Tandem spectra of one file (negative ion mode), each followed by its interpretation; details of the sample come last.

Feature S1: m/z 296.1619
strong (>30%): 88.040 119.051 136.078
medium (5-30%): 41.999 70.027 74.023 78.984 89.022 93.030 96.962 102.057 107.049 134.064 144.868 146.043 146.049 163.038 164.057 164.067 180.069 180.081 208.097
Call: Low-mass fragments fit 102.057 C4H8NO2-, 88.040 C3H6NO2-, 74.023 C2H4NO2-. No confident formula. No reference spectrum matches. RT = 231 s

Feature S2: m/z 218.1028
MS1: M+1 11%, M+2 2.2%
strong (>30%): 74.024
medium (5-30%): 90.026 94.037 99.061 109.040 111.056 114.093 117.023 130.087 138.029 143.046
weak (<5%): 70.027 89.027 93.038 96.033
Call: Ion formula probably C9H16NO5-. Likely class: Carboxylic acids and derivatives. RT = 232 s

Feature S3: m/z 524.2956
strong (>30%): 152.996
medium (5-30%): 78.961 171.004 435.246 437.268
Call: Probably LPS 18:0, C24H48NO9P, as [M-H]-. RT = 230 s

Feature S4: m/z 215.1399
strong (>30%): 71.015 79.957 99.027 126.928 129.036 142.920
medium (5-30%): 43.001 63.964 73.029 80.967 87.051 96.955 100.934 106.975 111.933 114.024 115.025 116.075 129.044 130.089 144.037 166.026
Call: Ion formula probably C10H19N2O3-. This scan alone may not settle the call. Some main peaks are unassigned, so the spectrum may be mixed. The spectrum may be mixed. RT = 230 s

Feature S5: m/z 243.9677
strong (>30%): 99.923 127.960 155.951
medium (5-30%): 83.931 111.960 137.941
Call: Likely inorganic or metal-containing ion. RT = 232 s

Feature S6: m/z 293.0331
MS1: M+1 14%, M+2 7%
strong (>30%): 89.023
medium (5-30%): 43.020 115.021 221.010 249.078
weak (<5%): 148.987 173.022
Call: Low-mass fragments fit 89.023 C3H5O3-, 43.020 C2H3O-. No confident formula. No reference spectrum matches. RT = 232 s

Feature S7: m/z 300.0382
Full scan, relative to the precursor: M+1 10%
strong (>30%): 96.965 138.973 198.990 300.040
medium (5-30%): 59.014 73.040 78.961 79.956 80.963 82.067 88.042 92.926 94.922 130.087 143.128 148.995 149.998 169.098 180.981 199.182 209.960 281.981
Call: C8H14NO9S-; most likely C8H15NO9S as [M-H]-. No structure assigned. RT = 231 s.
Candidates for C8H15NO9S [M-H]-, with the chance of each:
  0.47 N-Acetylglucosamine 6-sulfate, CC(=O)NC1C(O)OC(COS(=O)(=O)O)C(O)C1O
  0.08 CC(=O)NC1C(O)OC(CO)C(OS(=O)(=O)O)C1O
  0.07 N-Acetylgalactosamine 6-sulfate, CC(=O)NC(C=O)C(O)C(O)C(O)COS(=O)(=O)O
  0.38 something else

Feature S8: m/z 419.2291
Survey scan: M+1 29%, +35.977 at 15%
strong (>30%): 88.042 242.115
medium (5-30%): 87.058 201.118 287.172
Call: C21H31N4O5-; most likely C21H32N4O5 as [M-H]-. No structure assigned. Some main peaks are unassigned, so the spectrum may be mixed. RT = 226 s

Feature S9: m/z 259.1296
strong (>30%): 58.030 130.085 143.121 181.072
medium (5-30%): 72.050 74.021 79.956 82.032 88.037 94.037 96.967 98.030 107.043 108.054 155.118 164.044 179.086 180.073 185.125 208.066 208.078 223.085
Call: Losses from the precursor: C5H7NO3 to 130.085. C11H19N2O5-; most likely C11H20N2O5 as [M-H]-. No structure assigned. Some main peaks are unassigned, so the spectrum may be mixed. RT = 229 s

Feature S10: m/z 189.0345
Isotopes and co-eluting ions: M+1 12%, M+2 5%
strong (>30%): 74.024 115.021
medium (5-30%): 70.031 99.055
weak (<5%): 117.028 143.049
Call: Low-mass fragments fit 74.024 C2H4NO2-, 70.031 C3H4NO-. Tentative formulas, best first: C6H9N2O3S- 0.71. If right, neutral C6H10N2O3S, [M-H]-. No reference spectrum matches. RT = 231 s

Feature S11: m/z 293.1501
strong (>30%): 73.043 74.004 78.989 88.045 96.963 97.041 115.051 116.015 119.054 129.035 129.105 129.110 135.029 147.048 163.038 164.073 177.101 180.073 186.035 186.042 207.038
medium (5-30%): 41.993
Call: Ion formula probably C15H21N2O4-. This scan alone may not settle the call. Some main peaks are unassigned, so the spectrum may be mixed. The spectrum may be mixed. RT = 229 s

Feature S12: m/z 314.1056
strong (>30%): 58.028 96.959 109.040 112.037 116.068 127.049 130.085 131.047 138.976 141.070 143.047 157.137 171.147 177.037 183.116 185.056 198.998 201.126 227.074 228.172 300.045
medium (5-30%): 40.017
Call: Ion formula probably C17H16NO5-. This scan alone may not settle the call. Some main peaks are unassigned, so the spectrum may be mixed. RT = 229 s

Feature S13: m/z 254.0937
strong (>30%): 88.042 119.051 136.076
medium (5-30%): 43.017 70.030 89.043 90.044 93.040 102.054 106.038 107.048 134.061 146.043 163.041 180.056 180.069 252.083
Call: Ion formula probably C12H14NO5-. The selected precursor is its M+2 isotope peak. RT = 227 s

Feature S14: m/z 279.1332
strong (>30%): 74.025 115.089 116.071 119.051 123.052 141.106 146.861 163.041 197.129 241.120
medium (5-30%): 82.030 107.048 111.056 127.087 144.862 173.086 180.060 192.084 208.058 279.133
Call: Tentatively Val-Tyr, CC(C)C(N)C(=O)NC(Cc1ccc(O)cc1)C(=O)O or a related isomer (C14H20N2O4, [M-H]-). RT = 229 s.
Candidates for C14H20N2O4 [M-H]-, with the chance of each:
  0.30 Val-Tyr, CC(C)C(N)C(=O)NC(Cc1ccc(O)cc1)C(=O)O
  0.07 2-(5-aminopentanoylamino)-3-(4-hydroxyphenyl)propanoic acid, NCCCCC(=O)NC(Cc1ccc(O)cc1)C(=O)O
  0.63 something else

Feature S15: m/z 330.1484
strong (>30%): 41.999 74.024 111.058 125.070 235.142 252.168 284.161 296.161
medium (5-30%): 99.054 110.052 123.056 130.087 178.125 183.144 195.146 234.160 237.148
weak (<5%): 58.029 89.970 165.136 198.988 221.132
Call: Losses from the precursor: H2S to 296.161. C14H24N3O4S-; most likely C14H25N3O4S as [M-H]-. No structure assigned. RT = 229 s

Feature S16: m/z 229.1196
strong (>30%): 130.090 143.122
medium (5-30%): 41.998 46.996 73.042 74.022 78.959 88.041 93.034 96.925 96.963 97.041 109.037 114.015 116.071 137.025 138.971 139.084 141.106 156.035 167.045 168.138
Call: C10H17N2O4-; most likely C10H18N2O4 as [M-H]-. No structure assigned. Some main peaks are unassigned, so the spectrum may be mixed. The spectrum may be mixed. RT = 230 s

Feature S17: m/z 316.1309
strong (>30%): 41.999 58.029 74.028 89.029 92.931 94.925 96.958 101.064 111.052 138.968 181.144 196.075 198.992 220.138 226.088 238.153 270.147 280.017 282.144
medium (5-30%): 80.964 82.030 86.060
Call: Losses from the precursor: H2S to 282.144. Low-mass fragments fit 86.060 C4H8NO-, 82.030 C4H4NO-, 58.029 C2H4NO-. No confident formula. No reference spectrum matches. The spectrum may be mixed. RT = 231 s

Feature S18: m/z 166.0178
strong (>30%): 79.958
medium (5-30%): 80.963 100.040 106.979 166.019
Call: Likely inorganic or metal-containing ion. RT = 230 s

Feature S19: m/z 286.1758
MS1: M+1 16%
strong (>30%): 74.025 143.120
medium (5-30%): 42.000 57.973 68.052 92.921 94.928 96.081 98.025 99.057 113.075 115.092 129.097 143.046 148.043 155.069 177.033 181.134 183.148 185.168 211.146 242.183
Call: Ion formula probably C13H24N3O4-. This spectrum alone may not be enough to confirm it. RT = 230 s.
Candidates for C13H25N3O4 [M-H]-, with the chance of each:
  0.25 Val-Val-Ala, CC(NC(=O)C(NC(=O)C(N)C(C)C)C(C)C)C(=O)O
  0.75 something else

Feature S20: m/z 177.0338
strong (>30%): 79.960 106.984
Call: Composition C5H9N2O3S-; not identified further. This scan alone may not settle the call. Some main peaks are unassigned, so the spectrum may be mixed. RT = 228 s

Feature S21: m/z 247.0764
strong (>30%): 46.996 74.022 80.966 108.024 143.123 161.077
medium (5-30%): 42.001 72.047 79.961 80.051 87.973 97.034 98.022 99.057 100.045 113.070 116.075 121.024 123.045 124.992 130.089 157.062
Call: Losses from the precursor: C3H2O3 to 161.077. Low-mass fragments fit 99.057 C4H7N2O-, 80.051 C5H6N-, 72.047 C3H6NO-. No confident formula. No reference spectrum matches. RT = 230 s

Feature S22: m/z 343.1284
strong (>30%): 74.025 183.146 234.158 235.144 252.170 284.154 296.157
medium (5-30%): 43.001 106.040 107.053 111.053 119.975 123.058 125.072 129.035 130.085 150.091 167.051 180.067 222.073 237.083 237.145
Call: Composition C18H19N2O5-; not identified further. This scan alone may not settle the call. Some main peaks are unassigned, so the spectrum may be mixed. RT = 229 s

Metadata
Organism or sample type: Homo sapiens
Acquired on: ABI Sciex 6600 TripleTOF
Genotype: circLARP2 knockout
Material: Cultured cells
Strain: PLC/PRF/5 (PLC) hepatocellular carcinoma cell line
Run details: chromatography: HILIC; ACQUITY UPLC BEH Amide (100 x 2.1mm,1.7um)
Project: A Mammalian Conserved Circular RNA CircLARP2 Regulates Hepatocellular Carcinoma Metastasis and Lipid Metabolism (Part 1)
